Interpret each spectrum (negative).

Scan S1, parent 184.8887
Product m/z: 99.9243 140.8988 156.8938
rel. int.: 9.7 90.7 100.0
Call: Reads as inorganic or metal-containing ion. Estimated probability 0.80. It comes off at 7.0 min. Energy setting: 40.

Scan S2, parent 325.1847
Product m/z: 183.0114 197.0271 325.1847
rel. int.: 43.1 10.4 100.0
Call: Fragments: 197.0271 C9H9O3S-, 183.0114 C8H7O3S-. Tentatively 4-dodecan-6-ylbenzenesulfonic acid, CCCCCCC(CCCCC)c1ccc(S(=O)(=O)O)cc1 or a related isomer (C18H30O3S, [M-H]-). Class: Benzene and substituted derivatives. Estimated probability 0.52. It comes off at 7.1 min. Energy setting: 40.
Ranked candidates for C18H30O3S [M-H]-: 4-dodecan-3-ylbenzenesulfonic acid, CCCCCCCCCC(CC)c1ccc(S(=O)(=O)O)cc1, p=0.30; 4-dodecan-2-ylbenzenesulfonic acid, CCCCCCCCCCC(C)c1ccc(S(=O)(=O)O)cc1, p=0.09; 4-dodecan-6-ylbenzenesulfonic acid, CCCCCCC(CCCCC)c1ccc(S(=O)(=O)O)cc1, p=0.03; 4-(4,6,8-trimethylnonan-3-yl)benzenesulfonic acid, CCC(c1ccc(S(=O)(=O)O)cc1)C(C)CC(C)CC(C)C, p=0.03; none of these, p=0.55

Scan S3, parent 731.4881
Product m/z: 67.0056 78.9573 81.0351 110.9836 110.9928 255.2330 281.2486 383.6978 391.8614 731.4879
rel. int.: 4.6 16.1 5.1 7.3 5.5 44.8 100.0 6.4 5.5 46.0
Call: Fragments: 281.2486 C18H33O2-, 255.2330 C16H31O2-. Ion formula probably C39H72O10P-. It comes off at 7.1 min. Energy setting: 40.

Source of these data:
Sample origin: Mus musculus
MS platform: Thermo Q Exactive Plus Orbitrap
Sample: method: negative ion mode, reversed phase C18; material: heart; time: 8 weeks post-surgery; genotype: cardiomyocyte-specific Fgf21 knockout (aMHC-Cre); treatment: transverse aortic constriction
Title: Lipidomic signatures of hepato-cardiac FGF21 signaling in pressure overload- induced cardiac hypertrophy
